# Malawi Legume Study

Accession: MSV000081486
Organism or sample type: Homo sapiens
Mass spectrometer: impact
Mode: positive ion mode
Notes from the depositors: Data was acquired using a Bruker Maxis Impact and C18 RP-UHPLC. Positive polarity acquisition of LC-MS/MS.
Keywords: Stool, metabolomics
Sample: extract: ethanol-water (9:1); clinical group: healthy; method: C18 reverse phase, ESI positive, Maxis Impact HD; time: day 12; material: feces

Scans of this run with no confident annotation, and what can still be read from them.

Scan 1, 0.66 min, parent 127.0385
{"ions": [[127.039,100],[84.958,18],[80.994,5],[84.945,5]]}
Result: Tentative composition C6H7O3+. A better scan would help confirm this.

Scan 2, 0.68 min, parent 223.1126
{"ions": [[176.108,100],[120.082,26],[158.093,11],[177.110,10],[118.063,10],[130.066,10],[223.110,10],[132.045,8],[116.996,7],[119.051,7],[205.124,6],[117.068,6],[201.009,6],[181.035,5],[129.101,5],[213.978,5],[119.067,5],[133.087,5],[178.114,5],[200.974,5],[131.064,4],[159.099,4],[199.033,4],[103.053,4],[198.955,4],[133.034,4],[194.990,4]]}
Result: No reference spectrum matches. No formula scored well.

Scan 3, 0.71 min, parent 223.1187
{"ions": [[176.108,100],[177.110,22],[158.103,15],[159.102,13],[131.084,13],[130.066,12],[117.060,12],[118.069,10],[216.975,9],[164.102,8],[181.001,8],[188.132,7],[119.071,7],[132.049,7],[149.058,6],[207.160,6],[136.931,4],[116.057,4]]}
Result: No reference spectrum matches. No formula scored well. Losses from the precursor: CH2O2 + H2O to 159.102. Fragments with one fitting formula: 119.071 C5H11O3+.

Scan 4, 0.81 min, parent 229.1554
{"ions": [[116.070,100,"C5H10NO2+"],[229.154,93,"C11H21N2O3+ precursor"],[86.096,30,"C5H12N+"],[185.166,14,"C10H21N2O+ (loss of CO2)"],[163.950,12],[224.006,11],[181.950,10],[112.051,9],[84.045,9,"C4H6NO+"],[186.959,9],[122.070,8],[165.043,8],[117.077,8],[212.150,8],[187.022,7],[150.053,6],[226.064,6],[179.995,6],[127.038,6],[151.072,6],[205.014,5],[201.158,5]]}
Result: Ion C11H21N2O3+, likely [M+H]+ of C11H20N2O3; structure open. Confidence 0.87.
Chance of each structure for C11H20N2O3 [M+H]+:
- H-Ile-Pro-OH, CCC(C)C(N)C(=O)N1CCCC1C(=O)O 11%
- Leucylproline, CC(C)CC(N)C(=O)N1CCCC1C(=O)O 3%
- something else 86%

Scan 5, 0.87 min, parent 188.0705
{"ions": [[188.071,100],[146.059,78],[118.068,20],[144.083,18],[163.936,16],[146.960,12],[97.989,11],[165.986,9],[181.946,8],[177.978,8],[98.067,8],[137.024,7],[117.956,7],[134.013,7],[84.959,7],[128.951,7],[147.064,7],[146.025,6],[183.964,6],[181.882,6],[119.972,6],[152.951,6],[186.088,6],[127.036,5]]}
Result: Composition C11H10NO2+; not identified further.

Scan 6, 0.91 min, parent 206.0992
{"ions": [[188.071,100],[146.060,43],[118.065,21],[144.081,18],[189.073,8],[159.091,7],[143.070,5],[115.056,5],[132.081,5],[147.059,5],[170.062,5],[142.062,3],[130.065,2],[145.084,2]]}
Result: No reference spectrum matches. No formula scored well. Fragments with one fitting formula: 144.081 C10H10N+, 132.081 C9H10N+, 118.065 C8H8N+.

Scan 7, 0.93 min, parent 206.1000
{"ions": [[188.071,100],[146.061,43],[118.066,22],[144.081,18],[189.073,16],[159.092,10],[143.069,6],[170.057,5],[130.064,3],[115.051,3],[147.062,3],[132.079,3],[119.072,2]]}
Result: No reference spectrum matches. No formula scored well. Fragments with one fitting formula: 144.081 C10H10N+, 118.066 C8H8N+.

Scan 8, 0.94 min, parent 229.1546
{"ions": [[116.070,100,"C5H10NO2+"],[229.156,59,"C11H21N2O3+ precursor"],[86.096,46,"C5H12N+"],[186.959,10],[218.051,8],[204.970,7],[117.074,5],[181.945,5],[111.043,5,"C6H7O2+"],[185.164,5,"C10H21N2O+ (loss of CO2)"],[83.047,4],[114.966,4],[115.862,4],[155.115,4],[216.071,4],[219.066,4],[88.966,4],[127.043,4],[183.128,4],[179.025,4],[203.026,4],[227.095,3],[114.987,3],[148.084,3],[178.015,3]]}
Result: Ion C11H21N2O3+, likely [M+H]+ of C11H20N2O3; structure open. Likely class: Carboxylic acids and derivatives. A better scan would help confirm this. Confidence 0.91.
Chance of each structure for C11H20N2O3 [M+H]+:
- H-Ile-Pro-OH, CCC(C)C(N)C(=O)N1CCCC1C(=O)O 17%
- Leucylproline, CC(C)CC(N)C(=O)N1CCCC1C(=O)O 13%
- something else 70%
